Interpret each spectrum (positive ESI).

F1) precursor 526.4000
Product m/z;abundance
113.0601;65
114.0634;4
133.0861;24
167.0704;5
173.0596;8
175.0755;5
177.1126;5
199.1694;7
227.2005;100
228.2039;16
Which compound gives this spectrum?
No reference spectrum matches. No formula scored well. Low-mass fragments fit 113.0601 C6H9O2+. RT = 19.6 min

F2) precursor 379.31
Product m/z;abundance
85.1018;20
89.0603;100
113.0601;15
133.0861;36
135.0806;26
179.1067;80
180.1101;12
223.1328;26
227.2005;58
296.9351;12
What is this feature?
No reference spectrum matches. No formula scored well. Low-mass fragments fit 113.0601 C6H9O2+, 89.0603 C4H9O2+, 85.1018 C6H13+. RT = 19.6 min

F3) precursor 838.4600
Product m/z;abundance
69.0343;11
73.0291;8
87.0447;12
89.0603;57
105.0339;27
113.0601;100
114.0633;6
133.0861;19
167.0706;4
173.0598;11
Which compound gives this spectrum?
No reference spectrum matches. No formula scored well. Low-mass fragments fit 113.0601 C6H9O2+, 89.0603 C4H9O2+, 87.0447 C4H7O2+, 73.0291 C3H5O2+, 69.0343 C4H5O+. RT = 19.6 min

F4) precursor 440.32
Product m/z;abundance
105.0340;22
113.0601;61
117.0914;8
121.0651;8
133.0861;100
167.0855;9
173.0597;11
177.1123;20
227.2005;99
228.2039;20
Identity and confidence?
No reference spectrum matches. No formula scored well. Low-mass fragments fit 121.0651 C8H9O+, 117.0914 C6H13O2+, 113.0601 C6H9O2+. RT = 19.6 min

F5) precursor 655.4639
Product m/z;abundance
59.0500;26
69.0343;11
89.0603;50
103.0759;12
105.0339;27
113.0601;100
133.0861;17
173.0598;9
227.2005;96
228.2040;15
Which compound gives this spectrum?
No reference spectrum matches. No formula scored well. Low-mass fragments fit 113.0601 C6H9O2+, 103.0759 C5H11O2+, 89.0603 C4H9O2+, 69.0343 C4H5O+, 59.0500 C3H7O+. RT = 19.6 min

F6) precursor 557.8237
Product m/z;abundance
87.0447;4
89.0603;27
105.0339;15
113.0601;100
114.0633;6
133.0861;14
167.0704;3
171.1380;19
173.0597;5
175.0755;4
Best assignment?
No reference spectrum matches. No formula scored well. Low-mass fragments fit 113.0601 C6H9O2+, 89.0603 C4H9O2+. RT = 19.6 min

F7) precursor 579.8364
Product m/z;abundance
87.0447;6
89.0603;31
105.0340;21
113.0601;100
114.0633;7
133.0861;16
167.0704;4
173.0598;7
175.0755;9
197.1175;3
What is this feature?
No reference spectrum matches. No formula scored well. Low-mass fragments fit 113.0601 C6H9O2+, 89.0603 C4H9O2+, 87.0447 C4H7O2+. RT = 19.6 min

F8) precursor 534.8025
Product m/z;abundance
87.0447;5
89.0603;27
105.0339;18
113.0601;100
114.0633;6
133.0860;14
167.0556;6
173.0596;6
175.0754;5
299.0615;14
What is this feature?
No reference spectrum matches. No formula scored well. Low-mass fragments fit 113.0601 C6H9O2+, 89.0603 C4H9O2+. RT = 19.6 min

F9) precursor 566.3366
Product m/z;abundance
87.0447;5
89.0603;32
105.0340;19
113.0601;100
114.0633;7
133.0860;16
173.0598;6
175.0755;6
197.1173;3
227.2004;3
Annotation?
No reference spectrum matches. No formula scored well. Low-mass fragments fit 113.0601 C6H9O2+, 89.0603 C4H9O2+, 87.0447 C4H7O2+. RT = 19.7 min

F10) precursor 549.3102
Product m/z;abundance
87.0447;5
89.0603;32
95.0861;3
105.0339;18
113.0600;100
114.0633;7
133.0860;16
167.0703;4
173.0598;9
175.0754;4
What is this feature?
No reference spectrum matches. No formula scored well. Low-mass fragments fit 113.0600 C6H9O2+, 89.0603 C4H9O2+, 87.0447 C4H7O2+. RT = 19.7 min

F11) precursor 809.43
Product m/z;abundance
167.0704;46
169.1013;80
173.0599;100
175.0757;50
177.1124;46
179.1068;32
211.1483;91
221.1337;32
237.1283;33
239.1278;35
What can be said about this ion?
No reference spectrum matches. No formula scored well. Low-mass fragments fit 169.1013 C13H13+. RT = 19.7 min

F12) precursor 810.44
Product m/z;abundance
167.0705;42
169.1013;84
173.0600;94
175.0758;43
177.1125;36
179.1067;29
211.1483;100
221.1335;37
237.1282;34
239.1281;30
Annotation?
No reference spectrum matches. No formula scored well. Low-mass fragments fit 169.1013 C13H13+. RT = 19.7 min

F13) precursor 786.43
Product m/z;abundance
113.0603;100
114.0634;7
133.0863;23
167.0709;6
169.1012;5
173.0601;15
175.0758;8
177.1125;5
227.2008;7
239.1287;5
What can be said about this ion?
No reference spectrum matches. No formula scored well. Low-mass fragments fit 169.1012 C13H13+, 113.0603 C6H9O2+. RT = 19.7 min

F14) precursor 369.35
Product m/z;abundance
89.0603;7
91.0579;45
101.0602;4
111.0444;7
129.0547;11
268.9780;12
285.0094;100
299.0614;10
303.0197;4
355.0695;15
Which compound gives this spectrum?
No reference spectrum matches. No formula scored well. Low-mass fragments fit 111.0444 C6H7O2+, 89.0603 C4H9O2+. RT = 19.7 min

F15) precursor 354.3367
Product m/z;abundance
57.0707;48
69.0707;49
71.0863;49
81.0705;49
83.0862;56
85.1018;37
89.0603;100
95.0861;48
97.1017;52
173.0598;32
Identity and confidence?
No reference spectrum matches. No formula scored well. Low-mass fragments fit 97.1017 C7H13+, 95.0861 C7H11+, 89.0603 C4H9O2+, 85.1018 C6H13+, 83.0862 C6H11+, 81.0705 C6H9+, 71.0863 C5H11+, 69.0707 C5H9+, 57.0707 C4H9+. RT = 19.8 min

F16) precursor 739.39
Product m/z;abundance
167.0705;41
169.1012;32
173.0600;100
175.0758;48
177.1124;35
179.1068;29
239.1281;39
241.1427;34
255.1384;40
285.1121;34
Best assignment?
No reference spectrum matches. No formula scored well. Low-mass fragments fit 169.1012 C13H13+. RT = 19.8 min

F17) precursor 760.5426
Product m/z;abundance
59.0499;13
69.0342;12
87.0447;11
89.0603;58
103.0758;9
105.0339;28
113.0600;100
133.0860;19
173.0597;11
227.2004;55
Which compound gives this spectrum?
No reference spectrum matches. No formula scored well. Low-mass fragments fit 113.0600 C6H9O2+, 103.0758 C5H11O2+, 89.0603 C4H9O2+, 87.0447 C4H7O2+, 69.0342 C4H5O+, 59.0499 C3H7O+. RT = 19.8 min

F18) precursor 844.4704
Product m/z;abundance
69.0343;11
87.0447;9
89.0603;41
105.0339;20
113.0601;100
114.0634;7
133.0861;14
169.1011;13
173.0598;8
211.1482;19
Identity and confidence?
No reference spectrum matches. No formula scored well. Low-mass fragments fit 113.0601 C6H9O2+, 89.0603 C4H9O2+, 87.0447 C4H7O2+, 69.0343 C4H5O+. RT = 19.8 min

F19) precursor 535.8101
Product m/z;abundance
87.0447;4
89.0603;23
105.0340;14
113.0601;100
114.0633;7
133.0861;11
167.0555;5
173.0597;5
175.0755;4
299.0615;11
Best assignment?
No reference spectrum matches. No formula scored well. Low-mass fragments fit 113.0601 C6H9O2+, 89.0603 C4H9O2+. RT = 19.8 min

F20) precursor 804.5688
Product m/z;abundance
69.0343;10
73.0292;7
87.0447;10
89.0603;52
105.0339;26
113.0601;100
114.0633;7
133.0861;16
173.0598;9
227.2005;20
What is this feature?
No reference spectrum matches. No formula scored well. Low-mass fragments fit 113.0601 C6H9O2+, 89.0603 C4H9O2+, 87.0447 C4H7O2+, 73.0292 C3H5O2+, 69.0343 C4H5O+. RT = 19.9 min

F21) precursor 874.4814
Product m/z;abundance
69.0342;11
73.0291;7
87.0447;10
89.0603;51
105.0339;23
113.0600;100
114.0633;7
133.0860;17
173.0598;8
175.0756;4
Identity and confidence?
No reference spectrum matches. No formula scored well. Low-mass fragments fit 113.0600 C6H9O2+, 89.0603 C4H9O2+, 87.0447 C4H7O2+, 73.0291 C3H5O2+, 69.0342 C4H5O+. RT = 19.9 min

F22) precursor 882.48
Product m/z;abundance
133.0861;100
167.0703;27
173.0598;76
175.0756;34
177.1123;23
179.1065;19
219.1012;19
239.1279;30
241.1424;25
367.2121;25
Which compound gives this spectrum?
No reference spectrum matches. No formula scored well. RT = 19.9 min

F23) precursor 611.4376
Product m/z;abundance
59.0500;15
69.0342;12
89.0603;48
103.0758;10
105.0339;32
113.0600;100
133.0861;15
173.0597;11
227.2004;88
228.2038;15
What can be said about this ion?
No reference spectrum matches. No formula scored well. Low-mass fragments fit 113.0600 C6H9O2+, 103.0758 C5H11O2+, 89.0603 C4H9O2+, 69.0342 C4H5O+, 59.0500 C3H7O+. RT = 19.9 min

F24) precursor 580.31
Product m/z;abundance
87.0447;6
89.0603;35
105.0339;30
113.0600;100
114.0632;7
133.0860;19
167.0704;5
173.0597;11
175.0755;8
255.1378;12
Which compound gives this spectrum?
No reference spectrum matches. No formula scored well. Low-mass fragments fit 113.0600 C6H9O2+, 89.0603 C4H9O2+, 87.0447 C4H7O2+. RT = 19.9 min

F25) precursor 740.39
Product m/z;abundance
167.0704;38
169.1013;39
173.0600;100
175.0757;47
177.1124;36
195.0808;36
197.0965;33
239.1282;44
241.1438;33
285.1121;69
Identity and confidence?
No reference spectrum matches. No formula scored well. Low-mass fragments fit 169.1013 C13H13+. RT = 19.9 min

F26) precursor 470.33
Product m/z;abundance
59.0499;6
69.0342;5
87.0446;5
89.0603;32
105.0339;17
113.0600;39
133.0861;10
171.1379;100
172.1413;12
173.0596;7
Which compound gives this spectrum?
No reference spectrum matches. No formula scored well. Low-mass fragments fit 113.0600 C6H9O2+, 89.0603 C4H9O2+, 87.0446 C4H7O2+, 59.0499 C3H7O+. RT = 20.0 min

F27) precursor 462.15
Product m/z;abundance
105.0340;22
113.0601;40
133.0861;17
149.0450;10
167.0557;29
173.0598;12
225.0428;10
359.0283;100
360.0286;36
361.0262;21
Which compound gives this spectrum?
Likely siloxane background ion. RT = 20.0 min

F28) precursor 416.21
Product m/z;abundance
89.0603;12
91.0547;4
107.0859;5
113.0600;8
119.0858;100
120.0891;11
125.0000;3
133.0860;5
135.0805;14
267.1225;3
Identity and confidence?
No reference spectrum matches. No formula scored well. Low-mass fragments fit 119.0858 C9H11+, 113.0600 C6H9O2+, 89.0603 C4H9O2+. RT = 20.0 min

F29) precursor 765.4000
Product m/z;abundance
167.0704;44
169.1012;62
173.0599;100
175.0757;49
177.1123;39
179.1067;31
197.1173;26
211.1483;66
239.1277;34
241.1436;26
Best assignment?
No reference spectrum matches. No formula scored well. Low-mass fragments fit 169.1012 C13H13+. RT = 20.1 min

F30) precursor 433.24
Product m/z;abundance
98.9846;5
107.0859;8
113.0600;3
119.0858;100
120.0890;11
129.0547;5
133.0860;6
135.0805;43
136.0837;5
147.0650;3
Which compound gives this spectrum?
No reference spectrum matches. No formula scored well. Low-mass fragments fit 119.0858 C9H11+, 107.0859 C8H11+. RT = 20.1 min

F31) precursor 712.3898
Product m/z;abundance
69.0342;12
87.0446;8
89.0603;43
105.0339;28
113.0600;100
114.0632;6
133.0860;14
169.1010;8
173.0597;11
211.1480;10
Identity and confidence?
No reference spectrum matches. No formula scored well. Low-mass fragments fit 113.0600 C6H9O2+, 89.0603 C4H9O2+, 87.0446 C4H7O2+, 69.0342 C4H5O+. RT = 20.1 min

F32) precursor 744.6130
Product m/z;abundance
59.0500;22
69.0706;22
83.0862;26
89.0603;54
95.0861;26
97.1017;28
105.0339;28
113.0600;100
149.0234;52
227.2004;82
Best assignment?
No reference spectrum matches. No formula scored well. Low-mass fragments fit 113.0600 C6H9O2+, 97.1017 C7H13+, 95.0861 C7H11+, 89.0603 C4H9O2+, 83.0862 C6H11+, 69.0706 C5H9+, 59.0500 C3H7O+. RT = 20.2 min

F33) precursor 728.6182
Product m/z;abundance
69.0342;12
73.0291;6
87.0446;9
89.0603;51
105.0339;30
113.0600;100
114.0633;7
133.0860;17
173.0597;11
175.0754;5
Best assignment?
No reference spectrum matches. No formula scored well. Low-mass fragments fit 113.0600 C6H9O2+, 89.0603 C4H9O2+, 87.0446 C4H7O2+, 73.0291 C3H5O2+, 69.0342 C4H5O+. RT = 20.2 min

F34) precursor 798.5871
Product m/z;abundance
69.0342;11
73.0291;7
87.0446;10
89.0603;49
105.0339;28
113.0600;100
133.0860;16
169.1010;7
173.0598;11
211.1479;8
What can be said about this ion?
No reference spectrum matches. No formula scored well. Low-mass fragments fit 113.0600 C6H9O2+, 89.0603 C4H9O2+, 87.0446 C4H7O2+, 73.0291 C3H5O2+, 69.0342 C4H5O+. RT = 20.2 min

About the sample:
Source: Theonella swinhoei
Mass spectrometer: Q Exactive
Preparation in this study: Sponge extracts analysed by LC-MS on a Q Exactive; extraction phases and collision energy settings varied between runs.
Study: Theonella swinhoei (white chemotype)
MassIVE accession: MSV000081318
